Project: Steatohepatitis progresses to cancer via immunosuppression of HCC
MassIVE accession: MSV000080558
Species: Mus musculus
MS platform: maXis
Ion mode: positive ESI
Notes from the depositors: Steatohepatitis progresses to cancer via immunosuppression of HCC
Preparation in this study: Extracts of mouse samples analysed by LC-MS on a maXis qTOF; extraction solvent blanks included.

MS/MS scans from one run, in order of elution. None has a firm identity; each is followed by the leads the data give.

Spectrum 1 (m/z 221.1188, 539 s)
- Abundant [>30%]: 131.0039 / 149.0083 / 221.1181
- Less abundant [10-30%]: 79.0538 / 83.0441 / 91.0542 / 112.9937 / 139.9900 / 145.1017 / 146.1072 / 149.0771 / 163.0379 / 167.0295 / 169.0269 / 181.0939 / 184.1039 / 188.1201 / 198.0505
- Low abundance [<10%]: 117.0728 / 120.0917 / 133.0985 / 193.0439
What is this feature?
Fragments with one fitting formula: 145.1017 C11H13+, 91.0542 C7H7+, 79.0538 C6H7+. Possible markers: 91.0542 (benzyl or tropylium).

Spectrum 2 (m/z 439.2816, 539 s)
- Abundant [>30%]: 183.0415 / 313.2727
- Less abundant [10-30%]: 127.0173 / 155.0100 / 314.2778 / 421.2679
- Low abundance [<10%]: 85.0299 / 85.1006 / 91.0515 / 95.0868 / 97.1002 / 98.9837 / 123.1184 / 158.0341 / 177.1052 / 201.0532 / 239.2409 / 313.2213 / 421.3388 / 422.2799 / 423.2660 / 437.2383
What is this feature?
Tentatively CCCCCCCCCCCCCCCC(=O)OCC(O)COP(=O)(O)OCC or a related isomer (C21H43O7P, [M+H]+). (p = 0.65).
Peaks:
85.1006: C6H13+
98.9837: H4O4P+
155.0100: C3H8O5P+
183.0415: C5H12O5P+
201.0532: C5H14O6P+
313.2727: C19H37O3+
Structure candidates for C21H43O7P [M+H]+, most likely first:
0.65 CCCCCCCCCCCCCCCC(=O)OCC(O)COP(=O)(O)OCC
0.07 CCCCCCCCCCCCCCCC(=O)OCC(O)COP(=O)(OC)OC
0.28 none of these

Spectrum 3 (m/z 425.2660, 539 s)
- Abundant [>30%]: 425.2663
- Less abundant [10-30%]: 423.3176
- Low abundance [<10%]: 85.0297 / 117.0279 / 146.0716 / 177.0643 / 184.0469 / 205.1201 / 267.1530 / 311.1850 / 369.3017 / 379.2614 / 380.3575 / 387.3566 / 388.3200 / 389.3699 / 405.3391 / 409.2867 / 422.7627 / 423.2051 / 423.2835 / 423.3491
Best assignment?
Best ion formula, uncertain: C25H38NaO4+. This ion alone may not settle the call.

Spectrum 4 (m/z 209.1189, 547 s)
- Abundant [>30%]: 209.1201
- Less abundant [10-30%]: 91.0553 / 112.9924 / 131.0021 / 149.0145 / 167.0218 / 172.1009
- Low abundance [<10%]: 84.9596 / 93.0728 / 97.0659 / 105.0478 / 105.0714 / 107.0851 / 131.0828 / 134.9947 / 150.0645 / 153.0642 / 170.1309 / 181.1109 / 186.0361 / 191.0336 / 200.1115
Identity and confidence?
Unassigned.

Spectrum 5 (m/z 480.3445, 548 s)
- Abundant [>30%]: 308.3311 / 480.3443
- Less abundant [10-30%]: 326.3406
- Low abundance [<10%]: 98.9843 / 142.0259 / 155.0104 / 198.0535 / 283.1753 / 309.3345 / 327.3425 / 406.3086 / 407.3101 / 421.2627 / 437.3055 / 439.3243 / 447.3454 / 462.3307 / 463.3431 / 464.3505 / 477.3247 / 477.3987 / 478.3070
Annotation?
Likely formula C24H50NO6P ([M+H]+, ion C24H51NO6P+). (p = 0.96).
Peaks:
98.9843: H4O4P+
142.0259: C2H9NO4P+
155.0104: C3H8O5P+
198.0535: C5H13NO5P+
308.3311: C21H42N+
326.3406: C21H44NO+
406.3086: C21H45NO4P+ loss of C3H6O2
480.3443: precursor
Structure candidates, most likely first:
0.05 CCCCCCCCCCCCCCC=CC(C[N+](C)(C)C)OP(=O)(O)OCC(O)CO as [M+H]+
0.05 CCCCCCCCC=CCCCCCCCCCNCCOP(=O)(O)OCC(O)CO as [M+H]+ (in silico)
0.90 none of these

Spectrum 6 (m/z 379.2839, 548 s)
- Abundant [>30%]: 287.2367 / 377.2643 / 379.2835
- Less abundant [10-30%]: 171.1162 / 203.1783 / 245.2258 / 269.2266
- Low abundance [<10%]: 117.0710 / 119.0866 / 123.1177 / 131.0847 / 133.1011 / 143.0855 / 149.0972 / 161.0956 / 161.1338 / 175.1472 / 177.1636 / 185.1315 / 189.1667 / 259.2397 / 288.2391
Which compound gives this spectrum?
Best ion formula, uncertain: C23H39O4+. This scan alone may not settle the call. (p = 0.79).
Peaks:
117.0710: C9H9+
119.0866: C9H11+
123.1177: C9H15+
131.0847: C10H11+
133.1011: C10H13+
143.0855: C11H11+
149.0972: C10H13O+
161.0956: C11H13O+
171.1162: C13H15+
177.1636: C13H21+
245.2258: C18H29+
269.2266: C20H29+
287.2367: C20H31O+ loss of C3H8O3
379.2835: precursor

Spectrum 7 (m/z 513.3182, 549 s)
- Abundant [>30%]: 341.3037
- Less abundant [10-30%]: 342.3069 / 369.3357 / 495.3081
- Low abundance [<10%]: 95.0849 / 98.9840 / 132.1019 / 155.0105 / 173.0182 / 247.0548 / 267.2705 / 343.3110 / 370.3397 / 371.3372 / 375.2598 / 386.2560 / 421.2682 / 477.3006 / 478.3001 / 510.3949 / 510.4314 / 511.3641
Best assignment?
Composition C24H50O9P+; not identified further.

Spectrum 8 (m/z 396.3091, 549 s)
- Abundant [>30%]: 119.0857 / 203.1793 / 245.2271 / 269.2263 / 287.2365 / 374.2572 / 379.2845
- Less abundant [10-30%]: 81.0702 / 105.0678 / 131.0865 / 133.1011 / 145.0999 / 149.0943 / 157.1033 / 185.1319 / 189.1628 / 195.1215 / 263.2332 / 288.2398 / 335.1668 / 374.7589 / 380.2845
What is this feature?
Likely the lipid MG 20:4 (C23H38O4, [M+NH4]+). (p = 0.76).
Peaks:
81.0702: C6H9+
119.0857: C9H11+
131.0865: C10H11+
133.1011: C10H13+
185.1319: C14H17+
203.1793: C15H23+
245.2271: C18H29+
269.2263: C20H29+
287.2365: C20H31O+
379.2845: C23H39O4+ loss of NH3

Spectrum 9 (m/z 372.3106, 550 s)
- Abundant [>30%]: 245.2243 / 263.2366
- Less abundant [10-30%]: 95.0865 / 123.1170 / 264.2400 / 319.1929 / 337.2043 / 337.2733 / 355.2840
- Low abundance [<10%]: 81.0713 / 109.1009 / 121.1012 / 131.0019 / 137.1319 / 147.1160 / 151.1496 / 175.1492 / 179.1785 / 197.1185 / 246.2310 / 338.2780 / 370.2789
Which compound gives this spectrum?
A weak lead: MG 18:2, C21H38O4, [M+NH4]+. This scan alone may not settle the call. (p = 0.60).
Peaks:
95.0865: C7H11+
109.1009: C8H13+
121.1012: C9H13+
123.1170: C9H15+
137.1319: C10H17+
147.1160: C11H15+
175.1492: C13H19+
263.2366: C18H31O+
337.2733: C21H37O3+ loss of H2O + NH3
355.2840: C21H39O4+ loss of NH3

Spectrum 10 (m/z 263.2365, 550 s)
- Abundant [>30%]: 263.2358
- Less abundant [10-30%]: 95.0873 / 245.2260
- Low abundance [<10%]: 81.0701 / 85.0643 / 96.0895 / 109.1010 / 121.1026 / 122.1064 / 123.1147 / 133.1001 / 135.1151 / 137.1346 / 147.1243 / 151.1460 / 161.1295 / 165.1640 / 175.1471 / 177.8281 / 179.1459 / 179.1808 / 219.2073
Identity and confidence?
Composition C18H31O+; not identified further. This scan alone may not settle the call.

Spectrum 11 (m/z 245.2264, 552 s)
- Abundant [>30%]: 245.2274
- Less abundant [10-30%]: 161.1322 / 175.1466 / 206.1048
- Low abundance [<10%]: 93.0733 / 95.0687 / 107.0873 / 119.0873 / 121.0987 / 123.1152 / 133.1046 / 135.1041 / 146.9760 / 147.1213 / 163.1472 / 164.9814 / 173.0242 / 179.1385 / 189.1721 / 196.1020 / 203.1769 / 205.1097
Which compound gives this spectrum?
Composition C18H29+; not identified further. This scan alone may not settle the call.

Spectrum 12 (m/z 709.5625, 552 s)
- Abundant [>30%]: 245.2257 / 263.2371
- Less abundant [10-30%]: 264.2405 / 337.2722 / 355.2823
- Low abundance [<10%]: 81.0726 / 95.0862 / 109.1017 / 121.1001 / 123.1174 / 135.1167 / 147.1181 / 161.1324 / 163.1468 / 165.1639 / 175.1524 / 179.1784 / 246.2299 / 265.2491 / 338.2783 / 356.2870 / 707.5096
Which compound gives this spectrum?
A weak lead: MG 18:2, C21H38O4, [2M+H]+. This ion alone may not settle the call. (p = 0.67).
Peaks:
109.1017: C8H13+
135.1167: C10H15+
161.1324: C12H17+
165.1639: C12H21+
245.2257: C18H29+
263.2371: C18H31O+

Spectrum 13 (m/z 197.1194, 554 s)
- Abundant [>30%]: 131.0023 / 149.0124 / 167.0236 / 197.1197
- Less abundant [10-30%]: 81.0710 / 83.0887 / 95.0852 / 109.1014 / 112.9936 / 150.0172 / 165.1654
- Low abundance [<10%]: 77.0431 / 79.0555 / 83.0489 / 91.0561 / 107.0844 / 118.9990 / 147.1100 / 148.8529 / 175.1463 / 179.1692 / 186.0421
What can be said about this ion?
Fragments with one fitting formula: 109.1014 C8H13+.

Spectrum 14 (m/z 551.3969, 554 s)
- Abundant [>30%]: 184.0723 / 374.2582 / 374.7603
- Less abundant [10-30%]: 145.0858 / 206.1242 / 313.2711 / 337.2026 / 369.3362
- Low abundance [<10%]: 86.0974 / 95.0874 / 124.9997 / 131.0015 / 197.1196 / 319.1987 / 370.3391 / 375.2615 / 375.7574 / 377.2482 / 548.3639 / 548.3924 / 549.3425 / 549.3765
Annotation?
Best ion formula, uncertain: C31H56N2O4P+. This ion alone may not settle the call.

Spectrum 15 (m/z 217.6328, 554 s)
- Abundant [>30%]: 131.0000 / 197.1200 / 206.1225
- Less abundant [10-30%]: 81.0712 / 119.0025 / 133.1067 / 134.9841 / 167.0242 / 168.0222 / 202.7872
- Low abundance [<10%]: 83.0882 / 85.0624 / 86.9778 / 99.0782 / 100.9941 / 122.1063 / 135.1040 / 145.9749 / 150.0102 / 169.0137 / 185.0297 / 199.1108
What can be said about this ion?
No annotation.

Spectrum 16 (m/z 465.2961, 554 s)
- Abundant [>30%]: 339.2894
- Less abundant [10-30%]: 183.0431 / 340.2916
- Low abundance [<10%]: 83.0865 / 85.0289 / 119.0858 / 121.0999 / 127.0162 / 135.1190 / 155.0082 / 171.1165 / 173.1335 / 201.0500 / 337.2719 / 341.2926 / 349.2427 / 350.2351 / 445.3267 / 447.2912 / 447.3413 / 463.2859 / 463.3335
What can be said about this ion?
Best ion formula, uncertain: C23H46O7P+. This scan alone may not settle the call. (p = 0.77).
Peaks:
85.0289: C4H5O2+
339.2894: C21H39O3+
Structure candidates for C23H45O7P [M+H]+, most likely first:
0.28 CCCCCCCCC=CCCCCCCCC(=O)OCC(O)COP(=O)(O)OCC
0.16 CCCCCCCCC=CCCCCCCCC(=O)OCC(O)COP(=O)(OC)OC
0.56 none of these

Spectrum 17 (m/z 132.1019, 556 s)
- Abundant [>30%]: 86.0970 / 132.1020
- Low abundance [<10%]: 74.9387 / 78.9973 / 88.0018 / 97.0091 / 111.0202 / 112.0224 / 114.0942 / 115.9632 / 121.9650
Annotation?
Likely formula C6H13NO2 ([M+H]+, ion C6H14NO2+). This scan alone may not settle the call. (p = 0.93).
Peaks:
86.0970: C5H12N+ loss of CH2O2
132.1020: precursor
Structure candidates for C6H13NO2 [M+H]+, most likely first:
0.12 Leucine, CC(C)CC(N)C(=O)O
0.06 Isoleucine, CCC(C)C(N)C(=O)O
0.04 Norleucine, CCCCC(N)C(=O)O
0.78 none of these

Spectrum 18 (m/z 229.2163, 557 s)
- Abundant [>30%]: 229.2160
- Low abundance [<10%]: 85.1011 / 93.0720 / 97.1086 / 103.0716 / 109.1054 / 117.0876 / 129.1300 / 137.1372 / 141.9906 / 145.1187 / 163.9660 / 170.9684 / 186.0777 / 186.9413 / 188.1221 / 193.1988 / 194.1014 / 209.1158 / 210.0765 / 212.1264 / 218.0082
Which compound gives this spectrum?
Composition C14H29O2+; not identified further. This scan alone may not settle the call.

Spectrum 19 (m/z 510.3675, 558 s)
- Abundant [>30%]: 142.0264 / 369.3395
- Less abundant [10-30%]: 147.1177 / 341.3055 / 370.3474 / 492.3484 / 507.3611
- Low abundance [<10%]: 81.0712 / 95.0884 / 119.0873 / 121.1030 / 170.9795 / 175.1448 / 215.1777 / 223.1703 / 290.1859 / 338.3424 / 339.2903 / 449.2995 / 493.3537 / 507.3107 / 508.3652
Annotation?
Best ion formula, uncertain: C29H53NO4P+. This scan alone may not settle the call. (p = 0.81).
Peaks:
142.0264: C2H9NO4P+
147.1177: C11H15+
338.3424: C22H44NO+
369.3395: C26H43N+•
370.3474: C26H44N+

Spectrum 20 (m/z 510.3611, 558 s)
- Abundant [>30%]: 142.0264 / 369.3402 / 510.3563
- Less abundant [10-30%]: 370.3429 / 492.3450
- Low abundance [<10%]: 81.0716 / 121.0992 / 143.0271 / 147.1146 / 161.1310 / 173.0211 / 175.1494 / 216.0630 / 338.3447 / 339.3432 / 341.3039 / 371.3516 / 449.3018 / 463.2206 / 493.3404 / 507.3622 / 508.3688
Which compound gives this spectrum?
Tentative formulas, best first: C29H52NO4S+ 0.20.

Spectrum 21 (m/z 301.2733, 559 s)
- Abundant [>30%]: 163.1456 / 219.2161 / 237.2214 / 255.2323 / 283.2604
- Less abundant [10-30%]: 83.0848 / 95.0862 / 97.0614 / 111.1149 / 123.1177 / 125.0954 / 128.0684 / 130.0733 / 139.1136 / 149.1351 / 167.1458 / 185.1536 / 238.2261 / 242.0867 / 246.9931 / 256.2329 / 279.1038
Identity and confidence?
Composition C18H37O3+; not identified further.

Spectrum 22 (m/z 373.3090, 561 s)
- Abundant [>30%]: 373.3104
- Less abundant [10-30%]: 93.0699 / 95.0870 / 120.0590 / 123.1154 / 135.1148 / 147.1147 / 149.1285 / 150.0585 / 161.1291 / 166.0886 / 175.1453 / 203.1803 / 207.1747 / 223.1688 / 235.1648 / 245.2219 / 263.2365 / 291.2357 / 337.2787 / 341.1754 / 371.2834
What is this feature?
Best ion formula, uncertain: C25H41O2+. Much of the strong signal is not assigned to this ion.
